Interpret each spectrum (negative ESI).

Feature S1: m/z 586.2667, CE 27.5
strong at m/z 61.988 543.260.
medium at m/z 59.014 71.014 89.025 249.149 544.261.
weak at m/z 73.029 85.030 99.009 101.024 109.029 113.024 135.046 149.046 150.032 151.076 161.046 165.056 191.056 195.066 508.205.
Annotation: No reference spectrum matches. Tentative formulas, best first: C31H40NO10-, score 0.78. If C31H40NO10-: assigned ions: 543.260 C30H39O9-, 249.149 C15H21O3-, 195.066 C10H11O4-, 191.056 C7H11O6-, 165.056 C9H9O3-, 161.046 C6H9O5-, 151.076 C9H11O2-, 149.046 C5H9O5-, 135.046 C8H7O2-, 113.024 C5H5O3-, 109.029 C6H5O2-, 101.024 C4H5O3-, 99.009 C4H3O3-, 89.025 C3H5O3-, 85.030 C4H5O2-, 73.029 C3H5O2-, 71.014 C3H3O2-, 59.014 C2H3O2-.

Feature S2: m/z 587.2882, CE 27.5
strong at m/z 59.014 [C2H3O2-].
medium at m/z 139.077 [C8H11O2-] 233.155 [C15H21O2-] 527.266 [C30H39O8- (C2H4O2 lost)].
weak at m/z 61.988 69.030.
Annotation: Tentative composition C32H43O10-. Confidence 0.80.

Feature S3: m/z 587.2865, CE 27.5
strong at m/z 59.014 [C2H3O2-].
weak at m/z 61.988 69.025 69.029 87.009.
Annotation: Tentative composition C32H43O10-. Confidence 0.80.

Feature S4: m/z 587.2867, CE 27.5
strong at m/z 59.014 [C2H3O2-] 61.988 527.267 [C30H39O8- (C2H4O2 lost)].
medium at m/z 70.046 75.009 [C2H3O3-] 85.029 [C4H5O2-] 121.030 [C7H5O2-] 499.045.
weak at m/z 69.034 [C4H5O-] 87.009 [C3H3O3-] 97.066 [C6H9O-] 171.073 191.951 202.975 272.223 341.174 361.214 473.061.
Annotation: Tentative composition C32H43O10-. Confidence 0.63.

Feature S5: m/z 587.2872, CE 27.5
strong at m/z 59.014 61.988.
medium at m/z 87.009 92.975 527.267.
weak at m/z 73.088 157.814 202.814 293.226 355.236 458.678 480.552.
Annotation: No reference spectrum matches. Formula: undetermined. Neutral losses: C2H4O2 to 527.267. Low-mass fragments fit 87.009 C3H3O3-, 59.014 C2H3O2-.

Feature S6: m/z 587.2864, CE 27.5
strong at m/z 59.014 [C2H3O2-] 75.009 [C2H3O3-].
weak at m/z 61.988 72.993 [C2HO3-] 527.263.
Annotation: Tentative composition C32H43O10-. Confidence 0.87.

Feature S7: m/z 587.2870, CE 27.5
strong at m/z 59.014 [C2H3O2-] 527.265 [C30H39O8- (C2H4O2 lost)].
weak at m/z 483.276 [C29H39O6-] 528.269.
Annotation: Tentative composition C32H43O10-. Confidence 0.80.

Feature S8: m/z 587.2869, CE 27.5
strong at m/z 59.014 [C2H3O2-].
medium at m/z 61.988 71.014 [C3H3O2-] 89.025 [C3H5O3-] 101.024 [C4H5O3-] 131.035 [C5H7O4-] 139.077 [C8H11O2-] 527.265 [C30H39O8- (C2H4O2 lost)].
weak at m/z 69.034 69.038 74.991 85.030 [C4H5O2-] 99.009 [C4H3O3-] 149.046 191.056 [C7H11O6-] 233.155 455.267 [C24H39O8-].
Annotation: Tentative composition C32H43O10-. Confidence 0.80.

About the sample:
Source given for the study: Schisandra chinensis
Acquired on: Q Exactive
Study: Reference metabolome of Schisandra chinensis, several tissues, redundant spectra removed
